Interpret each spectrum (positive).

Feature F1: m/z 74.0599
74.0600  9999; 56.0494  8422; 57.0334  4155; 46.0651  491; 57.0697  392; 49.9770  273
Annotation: C3H8NO+; most likely C3H7NO as [M+H]+. No structure assigned. Estimated probability 0.89. It comes off at 14.9 min. CE 50.
Fragment ions: 46.0651: C2H8N+ loss of CO; 56.0494: C3H6N+ loss of H2O; 57.0334: C3H5O+ loss of NH3; 74.0600: C3H8NO+ (precursor)
Candidates for C3H7NO [M+H]+, with the chance of each: Aminoacetone, CC(=O)CN: 0.39; Propanamide, CCC(N)=O: 0.09; 2-aminoprop-2-en-1-ol, C=C(N)CO: 0.03; other: 0.49

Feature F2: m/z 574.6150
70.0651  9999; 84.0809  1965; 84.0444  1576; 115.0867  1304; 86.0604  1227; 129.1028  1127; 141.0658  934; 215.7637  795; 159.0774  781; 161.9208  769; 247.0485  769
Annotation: Small ions: 141.0658 C6H9N2O2+, 115.0867 C5H11N2O+, 86.0604 C4H8NO+, 84.0809 C5H10N+, 84.0444 C4H6NO+, 70.0651 C4H8N+. Often a marker: 84.0809 (lysine or pipecolate immonium), 84.0444 (glutamate or glutamine fragment), 70.0651 (proline immonium); isomers are possible. The spectrum may be mixed. It comes off at 14.9 min. CE 50.

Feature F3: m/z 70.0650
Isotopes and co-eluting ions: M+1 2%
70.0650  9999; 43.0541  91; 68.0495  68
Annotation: Composition C4H8N+; not identified further. Estimated probability 0.99. It comes off at 14.9 min. CE 50.
Fragment ions: 43.0541: C3H7+ loss of HCN; 70.0650: C4H8N+ (precursor)

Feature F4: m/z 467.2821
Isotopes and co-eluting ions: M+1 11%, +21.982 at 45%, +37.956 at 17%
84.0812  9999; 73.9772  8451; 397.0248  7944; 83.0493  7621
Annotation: Tentatively Seryl-lysine, NCCCCC(NC(=O)C(N)CO)C(=O)O or a related isomer (C9H19N3O4, [2M+H]+). Class: Carboxylic acids and derivatives. Another ion of the same compound would help confirm this. Estimated probability 0.69. It comes off at 14.9 min. CE 50.
Fragment ions: 83.0493: C5H7O+; 84.0812: C5H10N+

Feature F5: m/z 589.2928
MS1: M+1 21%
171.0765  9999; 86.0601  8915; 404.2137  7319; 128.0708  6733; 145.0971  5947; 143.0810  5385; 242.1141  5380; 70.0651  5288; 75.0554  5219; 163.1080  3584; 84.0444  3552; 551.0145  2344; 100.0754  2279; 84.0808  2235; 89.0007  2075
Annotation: Ion formula probably C23H41N8O10+. Estimated probability 0.69. It comes off at 14.9 min. CE 50.
Fragment ions: 70.0651: C4H8N+; 75.0554: C2H7N2O+; 84.0444: C4H6NO+; 84.0808: C5H10N+; 86.0601: C4H8NO+; 100.0754: C5H10NO+; 128.0708: C6H10NO2+; 143.0810: C6H11N2O2+; 145.0971: C6H13N2O2+; 163.1080: C6H15N2O3+; 171.0765: C7H11N2O3+; 404.2137: C16H30N5O7+ loss of C7H11N3O3

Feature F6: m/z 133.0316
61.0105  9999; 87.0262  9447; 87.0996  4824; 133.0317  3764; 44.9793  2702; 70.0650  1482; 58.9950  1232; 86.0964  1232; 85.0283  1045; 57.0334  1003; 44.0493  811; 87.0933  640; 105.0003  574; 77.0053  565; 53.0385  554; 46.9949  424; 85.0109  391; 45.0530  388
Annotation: Losses from the precursor: CH2O2 to 87.0262. Small ions: 85.0283 C4H5O2+, 57.0334 C3H5O+, 53.0385 C4H5+. The spectrum may be mixed. It comes off at 14.9 min. CE 50.

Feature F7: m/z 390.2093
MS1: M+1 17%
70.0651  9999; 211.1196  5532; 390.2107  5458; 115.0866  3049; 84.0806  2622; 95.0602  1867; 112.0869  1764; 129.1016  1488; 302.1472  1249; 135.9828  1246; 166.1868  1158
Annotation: C14H28N7O6+; most likely C14H27N7O6 as [M+H]+. No structure assigned. Estimated probability 0.77. It comes off at 15.0 min. CE 50.
Fragment ions: 70.0651: C4H8N+; 84.0806: C5H10N+; 95.0602: C5H7N2+; 112.0869: C5H10N3+; 115.0866: C5H11N2O+; 129.1016: C6H13N2O+; 211.1196: C9H15N4O2+ loss of C5H13N3O4; 390.2107: C14H28N7O6+ (precursor)

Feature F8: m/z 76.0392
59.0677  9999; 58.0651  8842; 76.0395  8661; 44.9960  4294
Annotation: Ion formula probably C2H6NO2+. It comes off at 15.0 min. CE 50.

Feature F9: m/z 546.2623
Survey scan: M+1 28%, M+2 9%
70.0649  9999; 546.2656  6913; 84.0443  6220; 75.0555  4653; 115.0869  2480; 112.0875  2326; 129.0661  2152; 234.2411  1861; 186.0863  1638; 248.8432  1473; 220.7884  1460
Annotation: Ion formula probably C20H36N9O9+. Estimated probability 0.90. It comes off at 15.0 min. CE 50.
Fragment ions: 70.0649: C4H8N+; 75.0555: C2H7N2O+; 84.0443: C4H6NO+; 112.0875: C5H10N3+; 115.0869: C5H11N2O+; 129.0661: C5H9N2O2+; 186.0863: C7H12N3O3+; 546.2656: C20H36N9O9+ (precursor)

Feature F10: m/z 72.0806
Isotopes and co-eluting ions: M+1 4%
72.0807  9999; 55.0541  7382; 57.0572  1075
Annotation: Composition C4H10N+; not identified further. Possibly formed in the source. Estimated probability 1.00. It comes off at 15.0 min. CE 50.
Fragment ions: 55.0541: C4H7+ loss of NH3; 72.0807: C4H10N+ (precursor)

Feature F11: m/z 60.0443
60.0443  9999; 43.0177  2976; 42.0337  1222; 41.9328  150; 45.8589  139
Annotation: Composition C2H6NO+; not identified further. Possibly formed in the source. Estimated probability 0.99. It comes off at 15.0 min. CE 50.
Fragment ions: 42.0337: C2H4N+ loss of H2O; 43.0177: C2H3O+ loss of NH3; 60.0443: C2H6NO+ (precursor)

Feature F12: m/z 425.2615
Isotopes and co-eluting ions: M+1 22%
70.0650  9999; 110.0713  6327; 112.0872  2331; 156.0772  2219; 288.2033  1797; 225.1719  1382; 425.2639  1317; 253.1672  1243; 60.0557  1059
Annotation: Tentatively CCC(C)C(NC(=O)C(N)CCCN=C(N)N)C(=O)NC(Cc1cnc[nH]1)C(=O)O or a related isomer (C18H32N8O4, [M+H]+). Class: Polypeptides. Estimated probability 0.52. It comes off at 15.0 min. CE 50.
Fragment ions: 70.0650: C4H8N+; 110.0713: C5H8N3+; 112.0872: C5H10N3+; 156.0772: C6H10N3O2+; 288.2033: C12H26N5O3+ loss of C6H7N3O; 425.2639: C18H33N8O4+ (precursor)

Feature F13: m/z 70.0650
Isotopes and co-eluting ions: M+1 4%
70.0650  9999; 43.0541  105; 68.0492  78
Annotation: Composition C4H8N+; not identified further. Estimated probability 0.99. It comes off at 15.0 min. CE 50.
Fragment ions: 43.0541: C3H7+ loss of HCN; 70.0650: C4H8N+ (precursor)

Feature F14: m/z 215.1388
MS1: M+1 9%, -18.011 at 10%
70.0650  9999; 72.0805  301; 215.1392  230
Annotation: [M+H]+ of C10H18N2O3; probably H-Pro-Val-OH, CC(C)C(NC(=O)C1CCCN1)C(=O)O or a near isomer. Class: Carboxylic acids and derivatives. Estimated probability 0.78. It comes off at 15.0 min. CE 50.
Fragment ions: 70.0650: C4H8N+ loss of C6H11NO3; 215.1392: C10H19N2O3+ (precursor)
Candidates for C10H18N2O3 [M+H]+, with the chance of each: H-Pro-Val-OH, CC(C)C(NC(=O)C1CCCN1)C(=O)O: 0.78; other: 0.22

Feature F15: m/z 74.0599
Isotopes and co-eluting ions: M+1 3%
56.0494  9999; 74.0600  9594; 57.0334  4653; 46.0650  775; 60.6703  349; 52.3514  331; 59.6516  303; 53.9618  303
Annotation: C3H8NO+; most likely C3H7NO as [M+H]+. No structure assigned. Estimated probability 0.89. It comes off at 15.0 min. CE 50.
Fragment ions: 46.0650: C2H8N+ loss of CO; 56.0494: C3H6N+ loss of H2O; 57.0334: C3H5O+ loss of NH3; 74.0600: C3H8NO+ (precursor)
Candidates for C3H7NO [M+H]+, with the chance of each: Aminoacetone, CC(=O)CN: 0.39; Propanamide, CCC(N)=O: 0.09; 2-aminoprop-2-en-1-ol, C=C(N)CO: 0.03; other: 0.49

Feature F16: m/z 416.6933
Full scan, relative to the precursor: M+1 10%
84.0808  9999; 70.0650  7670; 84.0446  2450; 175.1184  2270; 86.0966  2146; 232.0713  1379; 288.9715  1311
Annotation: Small ions: 86.0966 C5H12N+, 84.0808 C5H10N+, 84.0446 C4H6NO+, 70.0650 C4H8N+. Often a marker: 86.0966 (leucine or isoleucine immonium), 84.0808 (lysine or pipecolate immonium), 84.0446 (glutamate or glutamine fragment); isomers are possible. It comes off at 15.0 min. CE 50.

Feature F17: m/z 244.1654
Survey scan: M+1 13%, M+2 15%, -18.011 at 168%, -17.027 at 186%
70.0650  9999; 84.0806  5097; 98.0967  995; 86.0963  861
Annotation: C11H22N3O3+; most likely C11H21N3O3 as [M+H]+. No structure assigned. Class: Carboxylic acids and derivatives. Estimated probability 0.75. It comes off at 15.0 min. CE 50.
Fragment ions: 70.0650: C4H8N+ loss of C7H14N2O3; 84.0806: C5H10N+ loss of C6H12N2O3; 86.0963: C5H12N+ loss of C6H10N2O3; 98.0967: C6H12N+ loss of C5H10N2O3

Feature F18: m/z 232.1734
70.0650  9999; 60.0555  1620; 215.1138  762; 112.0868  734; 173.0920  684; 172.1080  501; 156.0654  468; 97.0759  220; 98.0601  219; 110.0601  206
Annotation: C11H23N2O3+; most likely C11H22N2O3 as [M+H]+. No structure assigned. Class: Carboxylic acids and derivatives. What was isolated is the M+1 isotope of that ion. Estimated probability 0.81. The spectrum may be mixed. It comes off at 15.0 min. CE 50.

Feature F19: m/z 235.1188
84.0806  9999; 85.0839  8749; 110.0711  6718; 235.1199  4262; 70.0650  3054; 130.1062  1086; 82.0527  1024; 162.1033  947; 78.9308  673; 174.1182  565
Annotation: Likely Cyclo(his-pro), O=C1C(Cc2cnc[nH]2)N=C(O)C2CCCN12 (C11H14N4O2, [M+H]+). Class: Carboxylic acids and derivatives. Estimated probability 0.87. The spectrum may be mixed. It comes off at 15.0 min. CE 50.
Fragment ions: 70.0650: C4H8N+ pyrrolinium (proline/pyrrolidine immonium); 84.0806: C5H10N+ loss of C6H5N3O2; 110.0711: C5H8N3+ histidine immonium; 162.1033: C9H12N3+ loss of C2H3NO2; 235.1199: C11H15N4O2+ (precursor)
Candidates for C11H14N4O2 [M+H]+, with the chance of each: Cyclo(his-pro), O=C1C(Cc2cnc[nH]2)N=C(O)C2CCCN12: 0.87; other: 0.13

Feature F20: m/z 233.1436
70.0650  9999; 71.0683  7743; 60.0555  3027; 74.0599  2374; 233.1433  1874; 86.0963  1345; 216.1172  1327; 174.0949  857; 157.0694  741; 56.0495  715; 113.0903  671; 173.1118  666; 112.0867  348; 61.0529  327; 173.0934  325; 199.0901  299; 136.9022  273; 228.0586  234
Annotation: Tentatively Arginylglycine, N=C(N)NCCCC(N)C(=O)NCC(=O)O or a related isomer (C8H17N5O3, [M+H]+). Class: Carboxylic acids and derivatives. What was isolated is the M+1 isotope of that ion. Estimated probability 0.58. It comes off at 15.0 min. CE 50.

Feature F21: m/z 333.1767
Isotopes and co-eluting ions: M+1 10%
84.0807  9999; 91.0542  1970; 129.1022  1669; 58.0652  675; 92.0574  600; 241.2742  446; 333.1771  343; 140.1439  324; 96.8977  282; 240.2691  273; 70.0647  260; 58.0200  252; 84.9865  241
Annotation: C13H25N4O6+; most likely C13H24N4O6 as [M+H]+. No structure assigned. Estimated probability 0.84. It comes off at 15.0 min. CE 50.
Fragment ions: 58.0652: C3H8N+; 84.0807: C5H10N+; 91.0542: C7H7+; 129.1022: C6H13N2O+; 333.1771: C13H25N4O6+ (precursor)

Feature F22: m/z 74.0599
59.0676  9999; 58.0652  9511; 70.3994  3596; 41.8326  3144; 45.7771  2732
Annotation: Composition C3H8NO+; not identified further. This scan alone may not settle the call. Much of the strong signal is not assigned to this ion. It comes off at 15.1 min. CE 50.

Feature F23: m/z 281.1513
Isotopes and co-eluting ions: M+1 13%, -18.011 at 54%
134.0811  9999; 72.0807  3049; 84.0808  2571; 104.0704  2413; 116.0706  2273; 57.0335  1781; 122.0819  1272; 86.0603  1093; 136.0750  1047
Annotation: Small ions: 134.0811 C5H12NO3+, 116.0706 C5H10NO2+, 104.0704 C4H10NO2+, 86.0603 C4H8NO+, 84.0808 C5H10N+, 72.0807 C4H10N+, 57.0335 C3H5O+. Often a marker: 84.0808 (lysine or pipecolate immonium); isomers are possible. It comes off at 15.1 min. CE 50.

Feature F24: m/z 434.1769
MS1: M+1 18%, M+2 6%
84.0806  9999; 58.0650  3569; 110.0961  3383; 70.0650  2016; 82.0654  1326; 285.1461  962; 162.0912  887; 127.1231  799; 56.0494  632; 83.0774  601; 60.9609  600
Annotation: Tentative formulas, best first: C17H28N3O10+, score 0.56; C18H32N3O5S2+, score 0.26. The first would be C17H27N3O10 as [M+H]+. If C17H28N3O10+: main product ions: 162.0912 C10H12NO+, 127.1231 C7H15N2+, 110.0961 C7H12N+, 84.0806 C5H10N+, 82.0654 C5H8N+, 70.0650 C4H8N+, 58.0650 C3H8N+, 56.0494 C3H6N+. It comes off at 15.1 min. CE 50.

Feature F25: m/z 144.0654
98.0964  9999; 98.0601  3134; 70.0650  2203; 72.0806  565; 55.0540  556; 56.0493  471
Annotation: C6H10NO3+; most likely C6H9NO3 as [M+H]+. No structure assigned. Much of the strong signal is not assigned to this ion. The spectrum may be mixed. It comes off at 15.1 min. CE 50.

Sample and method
Mass spectrometer: Thermo Orbitrap Exploris 240
Sample: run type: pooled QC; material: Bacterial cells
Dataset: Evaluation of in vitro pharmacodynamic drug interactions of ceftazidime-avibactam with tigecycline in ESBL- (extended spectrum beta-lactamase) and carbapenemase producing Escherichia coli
